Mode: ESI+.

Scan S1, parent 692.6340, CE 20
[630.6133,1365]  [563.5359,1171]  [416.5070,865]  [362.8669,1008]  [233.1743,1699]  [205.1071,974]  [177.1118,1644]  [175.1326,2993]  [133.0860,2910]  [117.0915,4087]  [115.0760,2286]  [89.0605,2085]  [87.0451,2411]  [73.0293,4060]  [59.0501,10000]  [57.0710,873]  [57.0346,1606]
Ion formula probably C47H82NO2+. Estimated probability 0.56. Elutes at 660 s.
Peak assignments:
- 117.0915: C6H13O2+
- 115.0760: C6H11O2+
- 87.0451: C4H7O2+
- 73.0293: C3H5O2+
- 59.0501: C3H7O+
- 57.0710: C4H9+
- 57.0346: C3H5O+
Structure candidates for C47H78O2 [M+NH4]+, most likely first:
- CCCCCC=CCC=CCC=CCCCCC(=O)OC1CCC2(C)C(=CCC3C2CCC2(C)C(C(C)CCC(CC)C(C)C)CCC32)C1 0.06
- CCCCCC=CCC=CCC=CCC=CCCCC(=O)OC1CCC2(C)C(CCC3C2CCC2(C)C(C(C)CCCC(C)C)CCC32)C1 0.05
- something else 0.89

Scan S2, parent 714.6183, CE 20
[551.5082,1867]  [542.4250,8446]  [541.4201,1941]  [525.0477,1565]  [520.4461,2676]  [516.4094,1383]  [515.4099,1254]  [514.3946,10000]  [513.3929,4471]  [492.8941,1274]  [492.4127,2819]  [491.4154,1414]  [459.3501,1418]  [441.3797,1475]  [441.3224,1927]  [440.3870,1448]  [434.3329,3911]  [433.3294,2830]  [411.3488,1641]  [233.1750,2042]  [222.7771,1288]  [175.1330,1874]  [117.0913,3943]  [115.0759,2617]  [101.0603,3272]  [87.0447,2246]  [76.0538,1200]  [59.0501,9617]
Ion formula probably C47H81NNaO2+. Another ion of the same compound would help confirm this. Estimated probability 0.65. Elutes at 661 s.
Peak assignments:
- 492.4127: C32H55NNaO+
- 117.0913: C6H13O2+
- 115.0759: C6H11O2+
- 101.0603: C5H9O2+
- 87.0447: C4H7O2+
- 59.0501: C3H7O+

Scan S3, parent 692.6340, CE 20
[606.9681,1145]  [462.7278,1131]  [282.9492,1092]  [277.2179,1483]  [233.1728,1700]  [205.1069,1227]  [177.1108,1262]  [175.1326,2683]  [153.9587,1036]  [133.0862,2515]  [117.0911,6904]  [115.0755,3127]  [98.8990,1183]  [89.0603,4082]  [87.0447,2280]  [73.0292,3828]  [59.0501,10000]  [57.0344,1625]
Ion formula probably C47H82NO2+. Estimated probability 0.56. Elutes at 662 s.
Peak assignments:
- 277.2179: C18H29O2+
- 117.0911: C6H13O2+
- 115.0755: C6H11O2+
- 87.0447: C4H7O2+
- 73.0292: C3H5O2+
- 59.0501: C3H7O+
- 57.0344: C3H5O+
Structure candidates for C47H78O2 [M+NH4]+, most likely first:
- CCCCCC=CCC=CCC=CCCCCC(=O)OC1CCC2(C)C(=CCC3C2CCC2(C)C(C(C)CCC(CC)C(C)C)CCC32)C1 0.06
- CCCCCC=CCC=CCC=CCC=CCCCC(=O)OC1CCC2(C)C(CCC3C2CCC2(C)C(C(C)CCCC(C)C)CCC32)C1 0.05
- something else 0.89

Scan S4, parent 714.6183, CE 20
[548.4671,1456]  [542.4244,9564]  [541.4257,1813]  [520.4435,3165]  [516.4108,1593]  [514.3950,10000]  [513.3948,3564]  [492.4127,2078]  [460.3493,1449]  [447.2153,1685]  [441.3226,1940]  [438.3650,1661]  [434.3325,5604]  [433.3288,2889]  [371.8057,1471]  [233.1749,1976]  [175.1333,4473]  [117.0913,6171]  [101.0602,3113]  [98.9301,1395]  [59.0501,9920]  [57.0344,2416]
Ion formula probably C47H81NNaO2+. Another ion of the same compound would help confirm this. Elutes at 663 s.

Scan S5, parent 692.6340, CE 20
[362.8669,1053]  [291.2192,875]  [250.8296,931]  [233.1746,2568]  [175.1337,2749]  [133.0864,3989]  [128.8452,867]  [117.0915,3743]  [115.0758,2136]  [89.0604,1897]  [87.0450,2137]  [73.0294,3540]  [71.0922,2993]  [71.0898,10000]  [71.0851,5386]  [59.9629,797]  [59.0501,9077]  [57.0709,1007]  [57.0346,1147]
Ion formula probably C47H82NO2+. This scan alone may not settle the call. Estimated probability 0.68. Elutes at 664 s.
Peak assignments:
- 117.0915: C6H13O2+
- 115.0758: C6H11O2+
- 87.0450: C4H7O2+
- 73.0294: C3H5O2+
- 71.0851: C5H11+
- 59.0501: C3H7O+
- 57.0709: C4H9+
- 57.0346: C3H5O+

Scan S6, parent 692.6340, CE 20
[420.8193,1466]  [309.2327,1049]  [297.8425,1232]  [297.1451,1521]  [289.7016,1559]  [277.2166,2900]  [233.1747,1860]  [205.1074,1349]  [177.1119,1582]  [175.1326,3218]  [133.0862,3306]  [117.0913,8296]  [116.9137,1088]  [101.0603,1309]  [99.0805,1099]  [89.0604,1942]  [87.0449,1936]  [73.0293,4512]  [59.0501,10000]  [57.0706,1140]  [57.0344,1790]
Ion formula probably C47H82NO2+. Estimated probability 0.56. Elutes at 666 s.
Peak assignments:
- 277.2166: C18H29O2+
- 117.0913: C6H13O2+
- 101.0603: C5H9O2+
- 99.0805: C6H11O+
- 87.0449: C4H7O2+
- 73.0293: C3H5O2+
- 59.0501: C3H7O+
- 57.0706: C4H9+
- 57.0344: C3H5O+
Structure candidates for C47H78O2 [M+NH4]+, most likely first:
- CCCCCC=CCC=CCC=CCCCCC(=O)OC1CCC2(C)C(=CCC3C2CCC2(C)C(C(C)CCC(CC)C(C)C)CCC32)C1 0.06
- CCCCCC=CCC=CCC=CCC=CCCCC(=O)OC1CCC2(C)C(CCC3C2CCC2(C)C(C(C)CCCC(C)C)CCC32)C1 0.05
- something else 0.89

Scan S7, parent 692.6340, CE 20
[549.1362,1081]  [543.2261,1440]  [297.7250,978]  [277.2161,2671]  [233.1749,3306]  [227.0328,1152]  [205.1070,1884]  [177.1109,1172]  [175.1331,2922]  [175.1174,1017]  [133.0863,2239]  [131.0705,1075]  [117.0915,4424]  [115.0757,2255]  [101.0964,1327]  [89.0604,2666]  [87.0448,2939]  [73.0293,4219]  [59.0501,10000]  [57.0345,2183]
Ion formula probably C47H82NO2+. Estimated probability 0.56. Elutes at 667 s.
Peak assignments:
- 277.2161: C18H29O2+
- 117.0915: C6H13O2+
- 115.0757: C6H11O2+
- 101.0964: C6H13O+
- 87.0448: C4H7O2+
- 73.0293: C3H5O2+
- 59.0501: C3H7O+
- 57.0345: C3H5O+
Structure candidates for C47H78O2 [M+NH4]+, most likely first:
- CCCCCC=CCC=CCC=CCCCCC(=O)OC1CCC2(C)C(=CCC3C2CCC2(C)C(C(C)CCC(CC)C(C)C)CCC32)C1 0.06
- CCCCCC=CCC=CCC=CCC=CCCCC(=O)OC1CCC2(C)C(CCC3C2CCC2(C)C(C(C)CCCC(C)C)CCC32)C1 0.05
- something else 0.89

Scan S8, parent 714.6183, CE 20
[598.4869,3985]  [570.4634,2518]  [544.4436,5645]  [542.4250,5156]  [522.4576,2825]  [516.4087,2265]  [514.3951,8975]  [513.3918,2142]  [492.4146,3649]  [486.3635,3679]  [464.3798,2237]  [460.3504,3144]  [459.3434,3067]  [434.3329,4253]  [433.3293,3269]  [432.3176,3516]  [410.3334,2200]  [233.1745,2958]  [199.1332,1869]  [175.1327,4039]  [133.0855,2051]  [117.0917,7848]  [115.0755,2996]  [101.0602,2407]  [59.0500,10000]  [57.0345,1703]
Ion formula probably C47H81NNaO2+. Another ion of the same compound would help confirm this. Estimated probability 0.52. Elutes at 668 s.
Peak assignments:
- 570.4634: C38H61NNaO+
- 544.4436: C36H59NNaO+
- 492.4146: C32H55NNaO+
- 460.3504: C30H47NNaO+
- 117.0917: C6H13O2+
- 115.0755: C6H11O2+
- 101.0602: C5H9O2+
- 59.0500: C3H7O+
- 57.0345: C3H5O+

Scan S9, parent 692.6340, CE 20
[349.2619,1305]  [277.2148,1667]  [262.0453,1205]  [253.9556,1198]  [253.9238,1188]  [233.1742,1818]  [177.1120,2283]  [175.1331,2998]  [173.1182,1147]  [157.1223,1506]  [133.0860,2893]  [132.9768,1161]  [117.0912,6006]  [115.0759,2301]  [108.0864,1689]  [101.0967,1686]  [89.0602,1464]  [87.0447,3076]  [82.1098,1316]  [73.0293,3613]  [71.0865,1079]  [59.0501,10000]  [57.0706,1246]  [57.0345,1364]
Ion formula probably C47H82NO2+. Estimated probability 0.56. Elutes at 669 s.
Peak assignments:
- 277.2148: C18H29O2+
- 157.1223: C9H17O2+
- 117.0912: C6H13O2+
- 115.0759: C6H11O2+
- 101.0967: C6H13O+
- 87.0447: C4H7O2+
- 73.0293: C3H5O2+
- 71.0865: C5H11+
- 59.0501: C3H7O+
- 57.0706: C4H9+
- 57.0345: C3H5O+
Structure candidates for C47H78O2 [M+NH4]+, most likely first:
- CCCCCC=CCC=CCC=CCCCCC(=O)OC1CCC2(C)C(=CCC3C2CCC2(C)C(C(C)CCC(CC)C(C)C)CCC32)C1 0.06
- CCCCCC=CCC=CCC=CCC=CCCCC(=O)OC1CCC2(C)C(CCC3C2CCC2(C)C(C(C)CCCC(C)C)CCC32)C1 0.05
- something else 0.89

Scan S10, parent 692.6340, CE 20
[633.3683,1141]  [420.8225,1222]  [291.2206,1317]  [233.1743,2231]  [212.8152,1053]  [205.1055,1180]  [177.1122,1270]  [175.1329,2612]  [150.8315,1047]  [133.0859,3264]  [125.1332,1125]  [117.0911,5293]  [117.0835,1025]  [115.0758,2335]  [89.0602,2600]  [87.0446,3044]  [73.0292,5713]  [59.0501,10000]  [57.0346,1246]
Ion formula probably C47H82NO2+. Estimated probability 0.56. Elutes at 671 s.
Peak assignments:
- 125.1332: C9H17+
- 117.0911: C6H13O2+
- 115.0758: C6H11O2+
- 87.0446: C4H7O2+
- 73.0292: C3H5O2+
- 59.0501: C3H7O+
- 57.0346: C3H5O+
Structure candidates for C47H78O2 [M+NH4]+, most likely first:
- CCCCCC=CCC=CCC=CCCCCC(=O)OC1CCC2(C)C(=CCC3C2CCC2(C)C(C(C)CCC(CC)C(C)C)CCC32)C1 0.06
- CCCCCC=CCC=CCC=CCC=CCCCC(=O)OC1CCC2(C)C(CCC3C2CCC2(C)C(C(C)CCCC(C)C)CCC32)C1 0.05
- something else 0.89

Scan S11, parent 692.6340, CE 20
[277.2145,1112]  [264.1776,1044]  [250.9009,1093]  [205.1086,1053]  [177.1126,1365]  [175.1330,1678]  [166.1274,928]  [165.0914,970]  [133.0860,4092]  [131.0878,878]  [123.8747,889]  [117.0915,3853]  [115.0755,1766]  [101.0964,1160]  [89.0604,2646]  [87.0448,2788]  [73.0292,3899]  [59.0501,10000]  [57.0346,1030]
Ion formula probably C47H82NO2+. Estimated probability 0.56. Elutes at 673 s.
Peak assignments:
- 277.2145: C18H29O2+
- 165.0914: C10H13O2+
- 117.0915: C6H13O2+
- 115.0755: C6H11O2+
- 101.0964: C6H13O+
- 87.0448: C4H7O2+
- 73.0292: C3H5O2+
- 59.0501: C3H7O+
- 57.0346: C3H5O+
Structure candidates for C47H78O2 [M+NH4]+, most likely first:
- CCCCCC=CCC=CCC=CCCCCC(=O)OC1CCC2(C)C(=CCC3C2CCC2(C)C(C(C)CCC(CC)C(C)C)CCC32)C1 0.06
- CCCCCC=CCC=CCC=CCC=CCCCC(=O)OC1CCC2(C)C(CCC3C2CCC2(C)C(C(C)CCCC(C)C)CCC32)C1 0.05
- something else 0.89

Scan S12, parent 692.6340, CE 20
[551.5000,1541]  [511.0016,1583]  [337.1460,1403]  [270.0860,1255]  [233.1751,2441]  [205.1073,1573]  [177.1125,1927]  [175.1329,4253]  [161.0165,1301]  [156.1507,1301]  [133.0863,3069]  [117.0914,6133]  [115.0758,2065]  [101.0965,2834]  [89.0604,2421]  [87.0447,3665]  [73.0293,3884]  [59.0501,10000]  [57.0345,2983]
Ion formula probably C47H82NO2+. Estimated probability 0.56. Elutes at 675 s.
Peak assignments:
- 117.0914: C6H13O2+
- 115.0758: C6H11O2+
- 101.0965: C6H13O+
- 87.0447: C4H7O2+
- 73.0293: C3H5O2+
- 59.0501: C3H7O+
- 57.0345: C3H5O+

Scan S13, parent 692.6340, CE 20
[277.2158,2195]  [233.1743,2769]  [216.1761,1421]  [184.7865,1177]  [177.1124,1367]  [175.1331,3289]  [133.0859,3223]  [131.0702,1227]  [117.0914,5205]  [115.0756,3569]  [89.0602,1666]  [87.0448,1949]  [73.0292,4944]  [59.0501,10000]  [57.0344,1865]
Ion formula probably C47H82NO2+. Estimated probability 0.56. Elutes at 677 s.
Peak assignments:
- 277.2158: C18H29O2+
- 216.1761: C15H22N+
- 117.0914: C6H13O2+
- 115.0756: C6H11O2+
- 87.0448: C4H7O2+
- 73.0292: C3H5O2+
- 59.0501: C3H7O+
- 57.0344: C3H5O+
Structure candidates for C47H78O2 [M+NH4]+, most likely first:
- CCCCCC=CCC=CCC=CCCCCC(=O)OC1CCC2(C)C(=CCC3C2CCC2(C)C(C(C)CCC(CC)C(C)C)CCC32)C1 0.06
- CCCCCC=CCC=CCC=CCC=CCCCC(=O)OC1CCC2(C)C(CCC3C2CCC2(C)C(C(C)CCCC(C)C)CCC32)C1 0.05
- something else 0.89

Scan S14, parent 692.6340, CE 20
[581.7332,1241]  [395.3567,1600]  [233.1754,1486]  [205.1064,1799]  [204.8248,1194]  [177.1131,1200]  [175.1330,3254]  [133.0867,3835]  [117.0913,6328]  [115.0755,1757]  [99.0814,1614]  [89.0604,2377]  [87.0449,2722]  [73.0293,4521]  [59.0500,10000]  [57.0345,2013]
Ion formula probably C47H82NO2+. Estimated probability 0.56. Elutes at 679 s.
Peak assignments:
- 117.0913: C6H13O2+
- 115.0755: C6H11O2+
- 99.0814: C6H11O+
- 87.0449: C4H7O2+
- 73.0293: C3H5O2+
- 59.0500: C3H7O+
- 57.0345: C3H5O+
Structure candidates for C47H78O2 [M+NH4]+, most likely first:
- CCCCCC=CCC=CCC=CCCCCC(=O)OC1CCC2(C)C(=CCC3C2CCC2(C)C(C(C)CCC(CC)C(C)C)CCC32)C1 0.06
- CCCCCC=CCC=CCC=CCC=CCCCC(=O)OC1CCC2(C)C(CCC3C2CCC2(C)C(C(C)CCCC(C)C)CCC32)C1 0.05
- something else 0.89

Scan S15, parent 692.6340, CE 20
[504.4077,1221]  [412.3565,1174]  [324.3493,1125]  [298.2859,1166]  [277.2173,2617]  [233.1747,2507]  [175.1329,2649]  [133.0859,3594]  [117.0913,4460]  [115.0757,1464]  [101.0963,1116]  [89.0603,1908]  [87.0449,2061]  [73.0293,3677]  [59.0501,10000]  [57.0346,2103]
Ion formula probably C47H82NO2+. Estimated probability 0.56. Elutes at 683 s.
Peak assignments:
- 412.3565: C28H46NO+
- 277.2173: C18H29O2+
- 117.0913: C6H13O2+
- 115.0757: C6H11O2+
- 101.0963: C6H13O+
- 87.0449: C4H7O2+
- 73.0293: C3H5O2+
- 59.0501: C3H7O+
- 57.0346: C3H5O+
Structure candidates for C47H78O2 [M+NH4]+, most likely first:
- CCCCCC=CCC=CCC=CCCCCC(=O)OC1CCC2(C)C(=CCC3C2CCC2(C)C(C(C)CCC(CC)C(C)C)CCC32)C1 0.06
- CCCCCC=CCC=CCC=CCC=CCCCC(=O)OC1CCC2(C)C(CCC3C2CCC2(C)C(C(C)CCCC(C)C)CCC32)C1 0.05
- something else 0.89

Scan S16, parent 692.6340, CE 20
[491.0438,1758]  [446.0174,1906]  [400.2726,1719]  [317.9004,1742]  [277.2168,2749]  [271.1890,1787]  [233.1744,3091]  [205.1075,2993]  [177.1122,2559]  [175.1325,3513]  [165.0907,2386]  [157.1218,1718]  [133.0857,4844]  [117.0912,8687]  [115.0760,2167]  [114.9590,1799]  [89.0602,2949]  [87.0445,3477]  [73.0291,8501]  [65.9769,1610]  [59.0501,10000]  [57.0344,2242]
Ion formula probably C47H82NO2+. Estimated probability 0.56. Elutes at 685 s.
Peak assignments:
- 277.2168: C18H29O2+
- 165.0907: C10H13O2+
- 157.1218: C9H17O2+
- 117.0912: C6H13O2+
- 115.0760: C6H11O2+
- 87.0445: C4H7O2+
- 73.0291: C3H5O2+
- 59.0501: C3H7O+
- 57.0344: C3H5O+
Structure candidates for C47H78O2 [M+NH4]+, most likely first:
- CCCCCC=CCC=CCC=CCCCCC(=O)OC1CCC2(C)C(=CCC3C2CCC2(C)C(C(C)CCC(CC)C(C)C)CCC32)C1 0.06
- CCCCCC=CCC=CCC=CCC=CCCCC(=O)OC1CCC2(C)C(CCC3C2CCC2(C)C(C(C)CCCC(C)C)CCC32)C1 0.05
- something else 0.89

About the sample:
Sample origin: Homo sapiens
Acquired on: Thermo Q Exactive Plus Orbitrap
Sample: material: adipose tissue; clinical group: obese; depot location: Visceral
Study: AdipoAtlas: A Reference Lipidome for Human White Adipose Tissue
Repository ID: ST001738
